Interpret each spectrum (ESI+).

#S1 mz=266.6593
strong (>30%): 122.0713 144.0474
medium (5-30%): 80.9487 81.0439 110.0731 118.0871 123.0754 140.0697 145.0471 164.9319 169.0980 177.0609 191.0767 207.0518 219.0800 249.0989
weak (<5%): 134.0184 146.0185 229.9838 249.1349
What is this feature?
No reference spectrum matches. Formula: undetermined. It comes off at 0.2 min.

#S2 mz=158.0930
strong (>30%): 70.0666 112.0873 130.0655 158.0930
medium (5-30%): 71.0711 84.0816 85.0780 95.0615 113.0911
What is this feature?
Best ion formula, uncertain: C6H12N3O2+. This ion alone may not settle the call. It comes off at 0.3 min.

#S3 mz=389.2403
strong (>30%): 84.0820 [C5H10N+] 129.1026 [C6H13N2O+]
medium (5-30%): 84.0455 [C4H6NO+] 86.0975 [C5H12N+] 102.0558 [C4H8NO2+] 130.0512 [C5H8NO3+] 130.0869 [C6H12NO2+] 130.1065 144.0665 [C6H10NO3+] 147.1132 [C6H15N2O2+] 148.0621 152.1459 158.0943 167.0806 197.1650 [C11H21N2O+] 215.1389 [C10H19N2O3+] 224.1775 [C12H22N3O+] 240.1342 [C11H18N3O3+] 241.0815 242.1872 [C12H24N3O2+] 258.1449 [C11H20N3O4+] 259.0960 261.1470 276.1570 [C11H22N3O5+] 389.2424 [C17H33N4O6+ precursor]
weak (<5%): 70.0663 [C4H8N+] 101.1084 [C5H13N2+] 203.1031 [C8H15N2O4+] 213.0870 [C9H13N2O4+] 214.1920 [C11H24N3O+] 225.1696 371.2278
What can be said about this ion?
[M+H]+ of C17H32N4O6; a weak lead is glutamylleucyllysine, CC(C)CC(NC(=O)C(N)CCC(=O)O)C(=O)NC(CCCCN)C(=O)O or something close to it. Class: Polypeptides. (p = 0.52). It comes off at 0.3 min.
Chance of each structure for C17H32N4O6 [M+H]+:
- glutamylleucyllysine, CC(C)CC(NC(=O)C(N)CCC(=O)O)C(=O)NC(CCCCN)C(=O)O (0.20)
- leucylglutamyllysine, CC(C)CC(N)C(=O)NC(CCC(=O)O)C(=O)NC(CCCCN)C(=O)O (0.09)
- glutamylisoleucyllysine, CCC(C)C(NC(=O)C(N)CCC(=O)O)C(=O)NC(CCCCN)C(=O)O (0.06)
- IEK, CCC(C)C(N)C(=O)NC(CCC(=O)O)C(=O)NC(CCCCN)C(=O)O (0.04)
- something else (0.61)

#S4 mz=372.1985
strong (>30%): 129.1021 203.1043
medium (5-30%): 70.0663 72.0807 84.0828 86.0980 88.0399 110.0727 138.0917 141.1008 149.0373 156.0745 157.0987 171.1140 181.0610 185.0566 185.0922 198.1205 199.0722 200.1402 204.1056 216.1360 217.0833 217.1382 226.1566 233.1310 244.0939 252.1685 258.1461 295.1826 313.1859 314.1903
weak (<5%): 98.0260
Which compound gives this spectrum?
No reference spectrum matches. Formula: undetermined. By mass alone: 88.0399 C3H6NO2+, 72.0807 C4H10N+. It comes off at 2.1 min.

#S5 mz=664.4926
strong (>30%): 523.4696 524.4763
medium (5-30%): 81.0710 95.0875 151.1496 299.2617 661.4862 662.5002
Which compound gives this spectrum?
Composition C35H71NO8P+; not identified further. This scan alone may not settle the call. It comes off at 6.5 min.

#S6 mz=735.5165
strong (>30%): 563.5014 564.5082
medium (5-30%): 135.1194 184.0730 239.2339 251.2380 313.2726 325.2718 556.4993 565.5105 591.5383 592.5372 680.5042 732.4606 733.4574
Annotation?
Composition C39H76O10P+; not identified further. This scan alone may not settle the call. It comes off at 6.8 min.

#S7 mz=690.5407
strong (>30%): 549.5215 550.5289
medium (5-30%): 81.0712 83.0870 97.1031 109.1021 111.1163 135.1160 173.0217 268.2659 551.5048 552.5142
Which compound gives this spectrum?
Best ion formula, uncertain: C38H77NO7P+. This scan alone may not settle the call. It comes off at 7.3 min.

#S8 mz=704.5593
strong (>30%): 184.0737 [C5H15NO4P+] 563.5405 [C37H71O3+]
medium (5-30%): 124.9996 [C2H6O4P+] 185.0763 564.5435 565.5201 [C36H69O4+]
Annotation?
Best ion formula, uncertain: C39H79NO7P+. Class: Glycerophospholipids. (p = 0.87). It comes off at 7.5 min.

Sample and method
Organism: Akkermansia muciniphila
Acquired on: impact HD
Preparation in this study: Dried culture extracted with methanol-water (4:1); UltiMate 3000 UPLC, Kinetex C18 1.7 um 50x2.1 mm column, Bruker maXis Impact Q-TOF, ESI positive mode.
Run details: extract: methanol-water (4:1)
Dataset: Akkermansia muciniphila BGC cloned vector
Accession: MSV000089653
